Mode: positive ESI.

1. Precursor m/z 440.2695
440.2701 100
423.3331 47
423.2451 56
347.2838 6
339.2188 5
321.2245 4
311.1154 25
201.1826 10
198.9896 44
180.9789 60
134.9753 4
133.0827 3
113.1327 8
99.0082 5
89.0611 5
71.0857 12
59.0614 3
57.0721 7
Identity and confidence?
Tentatively Docusate, CCCCC(CC)COC(=O)CC(C(=O)OCC(CC)CCCC)S(=O)(=O)O (C20H38O7S, [M+NH4]+). This scan alone may not settle the call. Eluted at 56 s.
Structure candidates for C20H38O7S [M+NH4]+, most likely first: Docusate, CCCCC(CC)COC(=O)CC(C(=O)OCC(CC)CCCC)S(=O)(=O)O: 0.61; 1,4-dioctoxy-1,4-dioxobutane-2-sulfonic acid, CCCCCCCCOC(=O)CC(C(=O)OCCCCCCCC)S(=O)(=O)O: 0.03; other: 0.36
Fragment ions: m/z 71.0857 C5H11+; m/z 99.0082 C4H3O3+; m/z 113.1327 C8H17+; m/z 134.9753 C3H3O4S+; m/z 180.9789 C4H5O6S+; m/z 198.9896 C4H7O7S+; m/z 311.1154 C12H23O7S+ loss of C8H19N; m/z 339.2188 C16H35O5S+ loss of C4H7NO2; m/z 440.2701 precursor

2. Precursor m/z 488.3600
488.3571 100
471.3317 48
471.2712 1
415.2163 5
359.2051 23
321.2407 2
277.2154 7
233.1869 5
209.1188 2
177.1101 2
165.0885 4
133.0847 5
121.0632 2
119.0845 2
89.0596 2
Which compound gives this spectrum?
Tentatively CC(C)(C)CC(C)(C)c1ccc(OCCOCCOCCOCCOCCOCCO)cc1 (C26H46O7, [M+NH4]+). This scan alone may not settle the call. Eluted at 67 s.
Structure candidates for C26H46O7 [M+NH4]+, most likely first: CC(C)(C)CC(C)(C)c1ccc(OCCOCCOCCOCCOCCOCCO)cc1: 0.57; other: 0.43
Fragment ions: m/z 359.2051 C18H31O7+ loss of C8H19N; m/z 471.3317 C26H47O7+ loss of NH3; m/z 488.3571 precursor

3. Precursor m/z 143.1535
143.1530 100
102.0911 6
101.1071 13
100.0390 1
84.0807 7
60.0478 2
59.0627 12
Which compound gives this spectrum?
C8H19N2+; most likely C8H18N2 as [M+H]+. No structure assigned. Eluted at 70 s.

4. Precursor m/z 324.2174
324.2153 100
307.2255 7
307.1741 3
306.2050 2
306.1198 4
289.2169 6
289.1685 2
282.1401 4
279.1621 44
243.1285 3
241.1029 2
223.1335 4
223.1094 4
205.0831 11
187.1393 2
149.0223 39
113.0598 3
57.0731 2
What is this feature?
Tentative composition C18H30NO4+. This scan alone may not settle the call. Eluted at 71 s.

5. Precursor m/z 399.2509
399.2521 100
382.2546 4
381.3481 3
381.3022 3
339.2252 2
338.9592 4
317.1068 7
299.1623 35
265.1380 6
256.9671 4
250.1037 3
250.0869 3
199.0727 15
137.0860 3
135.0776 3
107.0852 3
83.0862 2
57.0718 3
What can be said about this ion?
[M+H]+ of C18H39O7P; a weak lead is Tri(butoxyethyl)phosphate, CCCCOCCOP(=O)(OCCOCCCC)OCCOCCCC or something close to it. Likely class: Organic phosphoric acids and derivatives. Eluted at 78 s.
Structure candidates for C18H39O7P [M+H]+, most likely first: Tri(butoxyethyl)phosphate, CCCCOCCOP(=O)(OCCOCCCC)OCCOCCCC: 0.68; tris[1-(2-methylpropoxy)ethyl] phosphate, CC(C)COC(C)OP(=O)(OC(C)OCC(C)C)OC(C)OCC(C)C: 0.06; other: 0.26
Fragment ions: m/z 83.0862 C6H11+; m/z 107.0852 C8H11+; m/z 199.0727 C6H16O5P+; m/z 299.1623 C12H28O6P+ loss of C6H12O; m/z 399.2521 precursor

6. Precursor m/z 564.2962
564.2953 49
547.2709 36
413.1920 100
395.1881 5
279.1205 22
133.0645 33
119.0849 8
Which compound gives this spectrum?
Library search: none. Formula: undetermined. Neutral losses: NH3 to 547.2709. By mass alone: 119.0849 C9H11+. Eluted at 80 s.

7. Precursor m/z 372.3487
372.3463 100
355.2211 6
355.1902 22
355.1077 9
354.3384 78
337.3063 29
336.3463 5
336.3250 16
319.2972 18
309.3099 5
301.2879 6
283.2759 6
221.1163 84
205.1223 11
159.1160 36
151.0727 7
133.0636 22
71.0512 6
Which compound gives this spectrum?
The ion is C22H46NO3+. This scan alone may not settle the call. Eluted at 86 s.

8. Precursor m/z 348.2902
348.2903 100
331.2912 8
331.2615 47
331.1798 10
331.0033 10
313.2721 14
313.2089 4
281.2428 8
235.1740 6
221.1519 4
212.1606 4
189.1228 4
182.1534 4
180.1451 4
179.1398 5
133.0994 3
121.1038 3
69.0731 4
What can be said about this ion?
The ion is C22H38NO2+. Eluted at 89 s.

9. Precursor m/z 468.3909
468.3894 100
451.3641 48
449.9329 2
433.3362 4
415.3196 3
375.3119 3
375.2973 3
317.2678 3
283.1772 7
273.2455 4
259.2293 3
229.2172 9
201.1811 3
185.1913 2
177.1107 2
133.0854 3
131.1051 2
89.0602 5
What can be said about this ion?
C24H54NO7+; most likely C24H50O7 as [M+NH4]+. No structure assigned. Likely class: Organooxygen compounds. This scan alone may not settle the call. Eluted at 89 s.
Structure candidates for C24H50O7 [M+NH4]+, most likely first: Hexaethylene glycol monododecyl ether, CCCCCCCCCCCCOCCOCCOCCOCCOCCOCCO: 0.41; CCCCCCCCCCC(C)OCCOCCOCCOCCOCCOCCO (in silico): 0.04; CCCCCCCC(CCCC)OCCOCCOCCOCCOCCOCCO: 0.03; other: 0.52
Fragment ions: m/z 229.2172 C14H29O2+; m/z 375.3119 C21H43O5+ loss of C3H11NO2; m/z 451.3641 C24H51O7+ loss of NH3; m/z 468.3894 precursor

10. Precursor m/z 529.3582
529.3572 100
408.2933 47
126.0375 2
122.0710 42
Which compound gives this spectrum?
C30H49N4O2S+; most likely C30H49N4O2S as [M]+. No structure assigned. Likely class: Diazines. Eluted at 108 s.
Structure candidates for C30H49N4O2S [M]+, most likely first: CCCCCCCCC=CCCCCCCCC(=O)OCCc1sc[n+](Cc2cnc(C)nc2N)c1C (in silico): 0.14; other: 0.86
Fragment ions: m/z 122.0710 C6H8N3+; m/z 126.0375 C6H8NS+; m/z 408.2933 C24H42NO2S+ loss of C6H7N3; m/z 529.3572 precursor

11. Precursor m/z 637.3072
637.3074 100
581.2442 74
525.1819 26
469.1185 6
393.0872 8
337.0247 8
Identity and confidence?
Tentative composition C33H51O8P2+. Another ion of the same compound would help confirm this. Eluted at 151 s.
Fragment ions: m/z 393.0872 C15H23O8P2+; m/z 469.1185 C21H27O8P2+ loss of C12H24; m/z 525.1819 C25H35O8P2+ loss of C8H16; m/z 581.2442 C29H43O8P2+ loss of C4H8; m/z 637.3074 precursor

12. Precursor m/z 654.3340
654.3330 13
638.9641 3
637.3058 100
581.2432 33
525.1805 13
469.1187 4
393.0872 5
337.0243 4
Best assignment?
Tentatively CC(C)(C)c1ccc(OP2(=O)OCC3(CO2)COP(=O)(Oc2ccc(C(C)(C)C)cc2C(C)(C)C)OC3)c(C(C)(C)C)c1 (C33H50O8P2, [M+NH4]+). Eluted at 151 s.
Structure candidates for C33H50O8P2 [M+NH4]+, most likely first: CC(C)(C)c1ccc(OP2(=O)OCC3(CO2)COP(=O)(Oc2ccc(C(C)(C)C)cc2C(C)(C)C)OC3)c(C(C)(C)C)c1: 0.63; other: 0.37
Fragment ions: m/z 393.0872 C15H23O8P2+; m/z 525.1805 C25H35O8P2+ loss of C8H19N; m/z 581.2432 C29H43O8P2+ loss of C4H11N; m/z 637.3058 C33H51O8P2+ loss of NH3; m/z 654.3330 precursor

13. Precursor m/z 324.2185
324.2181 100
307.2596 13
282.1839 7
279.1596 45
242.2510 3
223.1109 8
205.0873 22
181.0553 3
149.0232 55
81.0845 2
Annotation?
Tentative composition C18H30NO4+. This scan alone may not settle the call. Eluted at 181 s.
Fragment ions: m/z 149.0232 C8H5O3+ loss of C10H25NO; m/z 279.1596 C16H23O4+ loss of C2H7N; m/z 282.1839 C16H26O4+•; m/z 324.2181 precursor

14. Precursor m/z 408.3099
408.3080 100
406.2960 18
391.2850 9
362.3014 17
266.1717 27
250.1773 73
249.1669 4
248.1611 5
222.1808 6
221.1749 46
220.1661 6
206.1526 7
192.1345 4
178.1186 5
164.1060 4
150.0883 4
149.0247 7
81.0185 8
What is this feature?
The ion is C24H42NO4+. This scan alone may not settle the call. Eluted at 182 s.

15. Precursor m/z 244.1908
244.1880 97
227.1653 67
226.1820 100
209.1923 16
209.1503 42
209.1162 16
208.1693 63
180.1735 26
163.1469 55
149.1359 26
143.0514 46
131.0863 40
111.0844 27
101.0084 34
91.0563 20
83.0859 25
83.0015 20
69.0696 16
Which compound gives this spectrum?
The ion is C13H26NO3+. Eluted at 183 s.

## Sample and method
Species: Homo sapiens
Run details: genotype: GCKR wild-type overexpression; method: positive mode QTOF lipidomics; material: cultured hepatoma cells; strain: HuH-7 Lok; treatment: oleic acid 200 uM; medium: delipidated serum DMEM; time: 24 h
Project: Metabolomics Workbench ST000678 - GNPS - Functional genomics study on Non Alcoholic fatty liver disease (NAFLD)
